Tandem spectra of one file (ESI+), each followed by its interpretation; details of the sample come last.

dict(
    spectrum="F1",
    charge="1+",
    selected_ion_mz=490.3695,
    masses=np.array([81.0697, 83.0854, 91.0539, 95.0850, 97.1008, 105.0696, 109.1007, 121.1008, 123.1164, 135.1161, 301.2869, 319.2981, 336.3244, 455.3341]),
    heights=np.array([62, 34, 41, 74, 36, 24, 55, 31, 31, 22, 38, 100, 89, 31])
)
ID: Tentative formulas, best first: C30H52NO2S+ (score 0.19, explains 95%). Low-mass fragments fit 135.1161 C10H15+, 123.1164 C9H15+, 121.1008 C9H13+, 109.1007 C8H13+, 105.0696 C8H9+, 97.1008 C7H13+, 95.0850 C7H11+, 91.0539 C7H7+, 83.0854 C6H11+, 81.0697 C6H9+. It comes off at 663 s.

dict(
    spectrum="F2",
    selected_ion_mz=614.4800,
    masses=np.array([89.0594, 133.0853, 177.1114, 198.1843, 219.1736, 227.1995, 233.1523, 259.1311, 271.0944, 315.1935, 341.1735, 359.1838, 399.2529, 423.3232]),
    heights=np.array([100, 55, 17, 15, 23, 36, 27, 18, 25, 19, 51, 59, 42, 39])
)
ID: Best ion formula, uncertain: C31H68NO10+. It comes off at 664 s.
Possible structures for C31H64O10 [M+NH4]+ (probability): CCCCCCCCCCCCCOCCOCCOCCOCCOCCOCCOCCOCCOCCO 10%; not listed 90%
Peaks: 315.1935 C20H27O3+; 259.1311 C16H19O3+; 233.1523 C15H21O2+; 227.1995 C14H27O2+; 219.1736 C15H23O+; 198.1843 C12H24NO+; 177.1114 C8H17O4+; 133.0853 C6H13O3+; 89.0594 C4H9O2+

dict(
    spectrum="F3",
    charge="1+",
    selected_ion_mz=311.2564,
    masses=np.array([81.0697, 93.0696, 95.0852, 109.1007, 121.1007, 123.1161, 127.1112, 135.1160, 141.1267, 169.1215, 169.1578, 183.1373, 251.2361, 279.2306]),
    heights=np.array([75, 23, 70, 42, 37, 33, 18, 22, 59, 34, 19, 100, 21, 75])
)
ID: Likely the lipid FA 18:2;O methyl ester (C19H34O3, [M+H]+). It comes off at 665 s.
Peaks: 279.2306 C18H31O2+ (loss of CH4O); 251.2361 C17H31O+ (loss of C2H4O2); 183.1373 C11H19O2+; 169.1578 C11H21O+; 169.1215 C10H17O2+; 141.1267 C9H17O+; 135.1160 C10H15+; 127.1112 C8H15O+; 123.1161 C9H15+; 121.1007 C9H13+; 109.1007 C8H13+; 95.0852 C7H11+; 93.0696 C7H9+; 81.0697 C6H9+

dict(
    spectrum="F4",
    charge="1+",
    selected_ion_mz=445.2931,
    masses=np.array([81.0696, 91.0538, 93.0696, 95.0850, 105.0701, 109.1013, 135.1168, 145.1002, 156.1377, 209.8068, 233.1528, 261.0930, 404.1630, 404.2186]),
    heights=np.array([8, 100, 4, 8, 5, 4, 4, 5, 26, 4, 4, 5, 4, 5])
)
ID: C27H41O5+; most likely C27H40O5 as [M+H]+. No structure assigned. It comes off at 665 s.
Peaks: 233.1528 C15H21O2+; 145.1002 C11H13+; 135.1168 C10H15+; 109.1013 C8H13+; 105.0701 C8H9+; 95.0850 C7H11+; 93.0696 C7H9+; 91.0538 C7H7+; 81.0696 C6H9+

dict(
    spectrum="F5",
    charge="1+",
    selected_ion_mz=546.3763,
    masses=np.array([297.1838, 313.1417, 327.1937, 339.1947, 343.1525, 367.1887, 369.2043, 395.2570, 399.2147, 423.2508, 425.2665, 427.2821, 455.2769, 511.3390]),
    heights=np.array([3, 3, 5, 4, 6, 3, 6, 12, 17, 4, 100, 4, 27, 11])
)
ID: Best ion formula, uncertain: C32H52NO6+. This ion alone may not settle the call. Much of the strong signal is not assigned to this ion. It comes off at 667 s.

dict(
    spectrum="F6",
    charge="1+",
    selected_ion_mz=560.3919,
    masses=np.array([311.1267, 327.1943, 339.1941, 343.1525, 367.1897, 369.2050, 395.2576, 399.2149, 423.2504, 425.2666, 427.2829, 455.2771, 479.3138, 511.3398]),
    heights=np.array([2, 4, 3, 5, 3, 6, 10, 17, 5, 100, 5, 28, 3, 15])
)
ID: Best ion formula, uncertain: C33H54NO6+. Much of the strong signal is not assigned to this ion. It comes off at 668 s.

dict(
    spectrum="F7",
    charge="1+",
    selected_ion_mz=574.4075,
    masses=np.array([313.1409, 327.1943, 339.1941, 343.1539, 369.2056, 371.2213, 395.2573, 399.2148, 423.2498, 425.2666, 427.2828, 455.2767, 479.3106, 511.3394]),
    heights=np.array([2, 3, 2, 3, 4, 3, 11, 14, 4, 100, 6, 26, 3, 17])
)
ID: Best ion formula, uncertain: C34H56NO6+. Much of the strong signal is not assigned to this ion. It comes off at 668 s.

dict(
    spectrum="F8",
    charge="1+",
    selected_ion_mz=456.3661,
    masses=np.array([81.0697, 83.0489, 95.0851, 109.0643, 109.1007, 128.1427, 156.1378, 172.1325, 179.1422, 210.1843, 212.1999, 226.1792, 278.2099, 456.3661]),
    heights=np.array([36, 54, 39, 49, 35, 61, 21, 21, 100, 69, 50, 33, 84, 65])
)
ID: Tentative formulas, best first: C26H50NO5+ (score 0.85, explains 92%). Under C26H50NO5+: fragments: 226.1792 C13H24NO2+, 212.1999 C13H26NO+, 210.1843 C13H24NO+, 179.1422 C12H19O+, 172.1325 C9H18NO2+, 156.1378 C9H18NO+, 128.1427 C8H18N+, 109.1007 C8H13+, 109.0643 C7H9O+, 95.0851 C7H11+, 83.0489 C5H7O+, 81.0697 C6H9+. It comes off at 668 s.

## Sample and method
Mass spectrometer: Q Exactive
Method: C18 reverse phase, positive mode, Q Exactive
Run type: blank
Title: Soil DOM
Tags: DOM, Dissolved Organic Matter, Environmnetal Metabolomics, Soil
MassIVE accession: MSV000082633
